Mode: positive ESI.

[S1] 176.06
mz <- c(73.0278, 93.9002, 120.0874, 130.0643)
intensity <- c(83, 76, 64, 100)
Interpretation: Likely inorganic or metal-containing ion. A better scan would help confirm this. RT 6.0 min.

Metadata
Source: Mus musculus
MS platform: ABI Sciex 5600 TripleTOF
This injection: treatment: none (chow diet); genotype: Ahr heterozygous (Ahr+/-); material: serum; chromatography: Reversed phase; ACQUITY UPLC BEH C18 (100 x 2.1mm,1.7um)
Study: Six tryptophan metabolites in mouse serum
